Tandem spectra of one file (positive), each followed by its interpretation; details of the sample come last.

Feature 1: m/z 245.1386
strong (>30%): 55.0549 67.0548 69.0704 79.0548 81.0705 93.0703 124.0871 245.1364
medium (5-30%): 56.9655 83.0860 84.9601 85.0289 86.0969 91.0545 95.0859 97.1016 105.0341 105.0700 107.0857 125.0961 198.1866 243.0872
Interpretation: Losses from the precursor: C6H10O5 to 83.0860. Fragments with one fitting formula: 124.0871 C6H10N3+, 107.0857 C8H11+, 97.1016 C7H13+, 95.0859 C7H11+, 93.0703 C7H9+, 86.0969 C5H12N+, 85.0289 C4H5O2+, 83.0860 C6H11+, 81.0705 C6H9+, 79.0548 C6H7+, 69.0704 C5H9+, 67.0548 C5H7+, 55.0549 C4H7+. Elutes at 2.3 min.

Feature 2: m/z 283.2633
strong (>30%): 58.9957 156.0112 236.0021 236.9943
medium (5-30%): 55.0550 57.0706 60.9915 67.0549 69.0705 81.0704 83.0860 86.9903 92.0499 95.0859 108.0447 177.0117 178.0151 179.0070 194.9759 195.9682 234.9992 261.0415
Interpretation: Ion formula C18H35O2+; adduct and structure open. A better scan would help confirm this. Some main peaks are unassigned, so the spectrum may be mixed. Elutes at 2.4 min.

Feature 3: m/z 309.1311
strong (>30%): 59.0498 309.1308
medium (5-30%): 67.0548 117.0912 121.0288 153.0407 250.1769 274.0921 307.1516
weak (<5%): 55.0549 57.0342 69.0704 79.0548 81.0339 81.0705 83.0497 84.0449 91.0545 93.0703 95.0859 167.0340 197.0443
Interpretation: Fragments with one fitting formula: 117.0912 C6H13O2+, 95.0859 C7H11+, 81.0705 C6H9+, 79.0548 C6H7+, 67.0548 C5H7+, 59.0498 C3H7O+, 57.0342 C3H5O+. Elutes at 2.4 min.

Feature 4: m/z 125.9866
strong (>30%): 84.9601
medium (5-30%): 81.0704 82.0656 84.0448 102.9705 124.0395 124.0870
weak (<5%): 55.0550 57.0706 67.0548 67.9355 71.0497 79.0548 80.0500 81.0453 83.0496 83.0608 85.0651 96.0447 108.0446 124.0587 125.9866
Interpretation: No confident match or formula. Elutes at 2.4 min.

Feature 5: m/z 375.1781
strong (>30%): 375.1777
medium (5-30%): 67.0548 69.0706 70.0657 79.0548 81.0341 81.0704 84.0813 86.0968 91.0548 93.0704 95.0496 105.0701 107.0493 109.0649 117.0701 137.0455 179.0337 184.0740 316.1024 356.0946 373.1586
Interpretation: Fragments with one fitting formula: 117.0701 C9H9+, 107.0493 C7H7O+, 105.0701 C8H9+, 95.0496 C6H7O+, 93.0704 C7H9+, 91.0548 C7H7+, 86.0968 C5H12N+, 84.0813 C5H10N+, 81.0704 C6H9+, 81.0341 C5H5O+, 79.0548 C6H7+, 70.0657 C4H8N+, 69.0706 C5H9+, 67.0548 C5H7+. Elutes at 2.4 min.

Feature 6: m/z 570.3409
strong (>30%): 86.0969 [C5H12N+] 104.1073 [C5H14NO+] 184.0733 [C5H15NO4P+]
medium (5-30%): 60.0815 [C3H10N+] 70.0657 [C4H8N+] 84.0811 [C5H10N+] 124.9999 [C2H6O4P+] 138.0546 [C7H8NO2+] 412.2087 [C17H35NO8P+ (C9H18O2 lost)] 452.2412 [C20H39NO8P+ (C6H14O2 lost)] 534.3190 [C26H49NO8P+ (2 H2O lost)] 552.3286 [C26H51NO9P+ (H2O lost)] 570.3397 [C26H53NO10P+ precursor]
weak (<5%): 71.0735 84.0446 [C4H6NO+] 87.1000 91.0545 98.9845 110.0715 129.1021 185.0772 204.0862
Interpretation: A weak lead: LPC 18:1;O3, C26H52NO10P, [M+H]+. Estimated probability 0.92. Elutes at 2.4 min.

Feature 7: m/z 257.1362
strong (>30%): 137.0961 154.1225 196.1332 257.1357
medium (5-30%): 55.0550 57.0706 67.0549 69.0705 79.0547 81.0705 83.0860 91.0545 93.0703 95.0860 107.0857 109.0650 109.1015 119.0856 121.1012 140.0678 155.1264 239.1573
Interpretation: Fragments with one fitting formula: 121.1012 C9H13+, 119.0856 C9H11+, 107.0857 C8H11+, 95.0860 C7H11+, 93.0703 C7H9+, 91.0545 C7H7+, 83.0860 C6H11+, 81.0705 C6H9+, 79.0547 C6H7+, 69.0705 C5H9+, 67.0549 C5H7+, 57.0706 C4H9+, 55.0550 C4H7+. Elutes at 2.4 min.

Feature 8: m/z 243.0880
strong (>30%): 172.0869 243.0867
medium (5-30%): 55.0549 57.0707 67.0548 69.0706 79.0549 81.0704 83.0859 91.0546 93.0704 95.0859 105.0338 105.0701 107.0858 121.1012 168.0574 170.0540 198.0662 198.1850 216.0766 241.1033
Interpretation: Losses from the precursor: CH3NO to 198.0662, C2H5NO2 to 168.0574. Fragments with one fitting formula: 172.0869 C10H10N3+, 121.1012 C9H13+, 107.0858 C8H11+, 105.0701 C8H9+, 95.0859 C7H11+, 93.0704 C7H9+, 91.0546 C7H7+, 83.0859 C6H11+, 81.0704 C6H9+, 79.0549 C6H7+, 69.0706 C5H9+, 67.0548 C5H7+, 57.0707 C4H9+, 55.0549 C4H7+. Ranked ion formulas (unconfirmed): C12H11N4O2+ (score 0.16, explains 87%). Elutes at 2.3 min.

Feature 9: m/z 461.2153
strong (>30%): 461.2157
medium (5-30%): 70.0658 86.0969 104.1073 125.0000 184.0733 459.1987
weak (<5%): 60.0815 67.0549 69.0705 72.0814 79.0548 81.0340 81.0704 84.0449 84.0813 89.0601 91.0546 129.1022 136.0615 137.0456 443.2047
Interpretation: Fragments with one fitting formula: 104.1073 C5H14NO+, 91.0546 C7H7+, 89.0601 C4H9O2+, 86.0969 C5H12N+, 84.0813 C5H10N+, 84.0449 C4H6NO+, 81.0704 C6H9+, 79.0548 C6H7+, 70.0658 C4H8N+, 69.0705 C5H9+, 60.0815 C3H10N+. Elutes at 2.4 min.

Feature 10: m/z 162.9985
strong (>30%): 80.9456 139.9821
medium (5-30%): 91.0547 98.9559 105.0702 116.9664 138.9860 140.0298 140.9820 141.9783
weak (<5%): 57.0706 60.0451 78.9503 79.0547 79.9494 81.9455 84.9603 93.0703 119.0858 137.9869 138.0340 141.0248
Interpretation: Likely inorganic or metal-containing ion. A better scan would help confirm this. Estimated probability 0.67. Elutes at 2.4 min.

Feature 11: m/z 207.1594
strong (>30%): 73.0653 [C4H9O+ (C6H14O3 lost)] 84.9601
medium (5-30%): 56.9655 59.0499 [C3H7O+ (C7H16O3 lost)] 67.0548 [C5H7+ (C5H16O4 lost)] 79.0548 [C6H7+ (C4H16O4 lost)] 81.0704 [C6H9+ (C4H14O4 lost)] 91.0547 [C7H7+ (C3H16O4 lost)] 93.0702 [C7H9+ (C3H14O4 lost)] 105.0700 [C8H9+ (C2H14O4 lost)] 107.0859 [C8H11+ (C2H12O4 lost)] 116.0531 119.0856 [C9H11+ (CH12O4 lost)] 125.9863 143.9970 147.0804 157.9927 166.0862 167.9769 174.9849 184.9692 185.9870
Interpretation: Ion formula probably C10H23O4+. Estimated probability 0.78. Elutes at 2.3 min.
Candidates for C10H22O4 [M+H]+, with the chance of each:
COCC(C)OCC(C)OCC(C)O (0.11)
CC(CCO)CC(O)C(O)C(C)(C)O (in silico) (0.04)
not listed (0.85)

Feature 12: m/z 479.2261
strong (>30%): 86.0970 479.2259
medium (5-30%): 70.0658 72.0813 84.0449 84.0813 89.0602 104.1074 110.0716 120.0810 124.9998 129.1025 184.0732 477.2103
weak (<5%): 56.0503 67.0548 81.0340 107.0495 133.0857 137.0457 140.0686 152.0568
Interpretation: Fragments with one fitting formula: 129.1025 C6H13N2O+, 120.0810 C8H10N+, 110.0716 C5H8N3+, 107.0495 C7H7O+, 104.1074 C5H14NO+, 89.0602 C4H9O2+, 86.0970 C5H12N+, 84.0813 C5H10N+, 84.0449 C4H6NO+, 81.0340 C5H5O+, 72.0813 C4H10N+, 70.0658 C4H8N+, 67.0548 C5H7+, 56.0503 C3H6N+. Elutes at 2.4 min.

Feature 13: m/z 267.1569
strong (>30%): 267.1560 [C13H24NaO4+ precursor]
medium (5-30%): 55.0550 [C4H7+] 57.0707 [C4H9+] 67.0548 [C5H7+] 69.0704 [C5H9+ (C8H15NaO4 lost)] 73.0288 [C3H5O2+ (C10H19NaO2 lost)] 79.0548 [C6H7+ (C7H17NaO4 lost)] 81.0703 [C6H9+ (C7H15NaO4 lost)] 91.0547 [C7H7+ (C6H17NaO4 lost)] 93.0703 [C7H9+ (C6H15NaO4 lost)] 95.0859 [C7H11+ (C6H13NaO4 lost)] 105.0337 [C7H5O+ (C6H19NaO3 lost)] 109.1014 [C8H13+ (C5H11NaO4 lost)] 121.1013 [C9H13+ (C4H11NaO4 lost)] 216.8903
weak (<5%): 56.9655 83.0859 [C6H11+ (C7H13NaO4 lost)] 105.0701 [C8H9+ (C5H15NaO4 lost)] 107.0858 [C8H11+ (C5H13NaO4 lost)] 109.0650 [C7H9O+ (C6H15NaO3 lost)] 136.0624 244.8855
Interpretation: Ion formula probably C13H24NaO4+. A better scan would help confirm this. Estimated probability 0.74. Elutes at 2.3 min.

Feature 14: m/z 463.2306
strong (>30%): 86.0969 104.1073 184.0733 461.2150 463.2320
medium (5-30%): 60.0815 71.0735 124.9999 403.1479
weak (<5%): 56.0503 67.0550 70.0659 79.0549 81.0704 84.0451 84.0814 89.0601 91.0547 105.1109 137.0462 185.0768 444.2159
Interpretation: Fragments with one fitting formula: 104.1073 C5H14NO+, 86.0969 C5H12N+, 70.0659 C4H8N+, 60.0815 C3H10N+. Elutes at 2.4 min.

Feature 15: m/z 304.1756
strong (>30%): 113.0599 [C6H9O2+ from *CCOC(=O)C(=C)C]
medium (5-30%): 69.0341 [C4H5O+ from *C(=O)C(=C)C] 85.0288 [C4H5O2+ from *OC(=O)C(=C)C] 114.0632
weak (<5%): 55.0549 56.9654 67.0548 69.0704 79.0547 81.0703 86.0971 104.1074
Interpretation: Likely C=C(C)C(=O)OCCOCCOCCOC(=O)C(=C)C (C14H22O6, [M+NH4]+). Estimated probability 0.72. Elutes at 2.4 min.
Candidates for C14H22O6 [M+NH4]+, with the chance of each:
C=C(C)C(=O)OCCOCCOCCOC(=O)C(=C)C (0.72)
not listed (0.28)

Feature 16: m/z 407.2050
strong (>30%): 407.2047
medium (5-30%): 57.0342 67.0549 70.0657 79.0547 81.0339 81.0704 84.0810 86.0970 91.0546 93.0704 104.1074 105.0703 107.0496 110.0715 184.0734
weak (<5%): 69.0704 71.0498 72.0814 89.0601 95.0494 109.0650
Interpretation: Fragments with one fitting formula: 110.0715 C5H8N3+, 109.0650 C7H9O+, 107.0496 C7H7O+, 105.0703 C8H9+, 104.1074 C5H14NO+, 95.0494 C6H7O+, 93.0704 C7H9+, 91.0546 C7H7+, 89.0601 C4H9O2+, 86.0970 C5H12N+, 84.0810 C5H10N+, 81.0704 C6H9+, 81.0339 C5H5O+, 79.0547 C6H7+, 72.0814 C4H10N+, 71.0498 C4H7O+, 70.0657 C4H8N+, 69.0704 C5H9+, 67.0549 C5H7+, 57.0342 C3H5O+. Elutes at 2.4 min.

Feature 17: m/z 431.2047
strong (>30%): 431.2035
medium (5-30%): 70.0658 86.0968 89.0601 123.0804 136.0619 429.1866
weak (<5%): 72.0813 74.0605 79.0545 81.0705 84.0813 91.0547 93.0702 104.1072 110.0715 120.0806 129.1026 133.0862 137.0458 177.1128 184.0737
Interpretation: Fragments with one fitting formula: 133.0862 C6H13O3+, 129.1026 C6H13N2O+, 120.0806 C8H10N+, 110.0715 C5H8N3+, 104.1072 C5H14NO+, 93.0702 C7H9+, 91.0547 C7H7+, 89.0601 C4H9O2+, 86.0968 C5H12N+, 84.0813 C5H10N+, 81.0705 C6H9+, 79.0545 C6H7+, 74.0605 C3H8NO+, 72.0813 C4H10N+, 70.0658 C4H8N+. Elutes at 2.4 min.

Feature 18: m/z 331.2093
strong (>30%): 331.2086 [C15H32NaO6+ precursor]
medium (5-30%): 137.0458 [C4H9O5+ (C11H23NaO lost)]
weak (<5%): 67.0549 [C5H7+] 79.0546 [C6H7+] 81.0703 [C6H9+] 85.0289 [C4H5O2+] 86.0968 91.0545 [C7H7+] 93.0701 [C7H9+] 95.0859 [C7H11+] 104.1072 109.1015 [C8H13+] 138.0490 166.9453 184.0734 194.9403 217.9563 314.0840
Interpretation: [M+Na]+ of C15H32O6; a weak lead is PPG (5), CC(O)COC(C)COC(C)COC(C)COC(C)CO or something close to it. Another ion of the same compound would help confirm this. Estimated probability 0.57. Elutes at 2.4 min.

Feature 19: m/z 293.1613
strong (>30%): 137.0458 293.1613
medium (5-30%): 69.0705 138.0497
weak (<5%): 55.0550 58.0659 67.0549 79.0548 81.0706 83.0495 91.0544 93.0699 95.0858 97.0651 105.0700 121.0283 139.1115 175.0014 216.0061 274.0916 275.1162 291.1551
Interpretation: Ranked ion formulas (unconfirmed): C14H21N4O3+ (score 0.56, explains 76%). Top candidate: [M+H]+ of C14H20N4O3. If C14H21N4O3+: peaks explained: 137.0458 C5H5N4O+, 95.0858 C7H11+, 79.0548 C6H7+, 69.0705 C5H9+, 67.0549 C5H7+, 55.0550 C4H7+. Elutes at 2.4 min.

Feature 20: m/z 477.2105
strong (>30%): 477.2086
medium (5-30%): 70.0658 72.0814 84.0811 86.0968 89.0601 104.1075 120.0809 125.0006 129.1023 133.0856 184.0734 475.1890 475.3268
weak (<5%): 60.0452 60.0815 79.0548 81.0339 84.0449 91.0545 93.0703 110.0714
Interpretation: Fragments with one fitting formula: 120.0809 C8H10N+, 110.0714 C5H8N3+, 104.1075 C5H14NO+, 93.0703 C7H9+, 91.0545 C7H7+, 89.0601 C4H9O2+, 86.0968 C5H12N+, 84.0811 C5H10N+, 84.0449 C4H6NO+, 81.0339 C5H5O+, 79.0548 C6H7+, 72.0814 C4H10N+, 70.0658 C4H8N+, 60.0815 C3H10N+, 60.0452 C2H6NO+. Elutes at 2.4 min.

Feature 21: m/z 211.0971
strong (>30%): 81.0704 [C6H9+ (C5H6O4 lost)] 93.0703 [C7H9+ (C4H6O4 lost)] 95.0859 [C7H11+ (C4H4O4 lost)] 105.0338 [C7H5O+ (C4H10O3 lost)] 149.0597 [C9H9O2+ (C2H6O2 lost)]
medium (5-30%): 55.0550 [C4H7+ (C7H8O4 lost)] 67.0549 [C5H7+ (C6H8O4 lost)] 69.0705 [C5H9+ (C6H6O4 lost)] 71.0497 [C4H7O+ (C7H8O3 lost)] 72.0815 79.0547 [C6H7+ (C5H8O4 lost)] 83.0497 [C5H7O+ (C6H8O3 lost)] 83.0860 [C6H11+ (C5H4O4 lost)] 88.0760 91.0545 [C7H7+ (C4H8O4 lost)] 95.0497 [C6H7O+ (C5H8O3 lost)] 97.0652 [C6H9O+ (C5H6O3 lost)] 105.0703 [C8H9+ (C3H6O4 lost)] 107.0857 [C8H11+ (C3H4O4 lost)] 109.0650 [C7H9O+ (C4H6O3 lost)] 109.1014 [C8H13+ (C3H2O4 lost)] 193.1225
Interpretation: Likely formula C11H14O4 ([M+H]+, ion C11H15O4+). A better scan would help confirm this. Estimated probability 0.91. Elutes at 2.4 min.
Candidates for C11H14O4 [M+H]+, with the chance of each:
2-(2-Hydroxyethoxy)ethyl benzoate, O=C(OCCOCCO)c1ccccc1 (0.30)
not listed (0.70)

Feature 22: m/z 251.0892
strong (>30%): 59.0498 [C3H7O+ (C8H9NaO4 lost)] 67.0549 [C5H7+ (C6H9NaO5 lost)] 79.0547 [C6H7+ (C5H9NaO5 lost)] 81.0703 [C6H9+ (C5H7NaO5 lost)] 91.0546 [C7H7+ (C4H9NaO5 lost)] 95.0859 [C7H11+ (C4H5NaO5 lost)] 229.0746 249.1090 251.0891 [C11H16NaO5+ precursor]
medium (5-30%): 55.0549 [C4H7+ (C7H9NaO5 lost)] 56.9655 57.0706 [C4H9+ (C7H7NaO5 lost)] 69.0705 [C5H9+ (C6H7NaO5 lost)] 89.0602 [C4H9O2+ (C7H7NaO3 lost)] 93.0703 [C7H9+ (C4H7NaO5 lost)] 95.0494 [C6H7O+ (C5H9NaO4 lost)] 101.0602 [C5H9O2+ (C6H7NaO3 lost)] 105.0702 [C8H9+ (C3H7NaO5 lost)] 109.1015 [C8H13+ (C3H3NaO5 lost)] 119.0855 [C9H11+ (C2H5NaO5 lost)] 137.0460 249.1460
Interpretation: Ion formula probably C11H16NaO5+. Another ion of the same compound would help confirm this. Estimated probability 0.78. Elutes at 2.4 min.

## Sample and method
Sample origin: Mus musculus
Mass spectrometer: Q Exactive
Method: C8 column, positive mode, Q Exactive
Material: heart slices
Extract: methanol-water (1:1)
Latitude and longitude as deposited: 35.19 N, 97.44 W
Title: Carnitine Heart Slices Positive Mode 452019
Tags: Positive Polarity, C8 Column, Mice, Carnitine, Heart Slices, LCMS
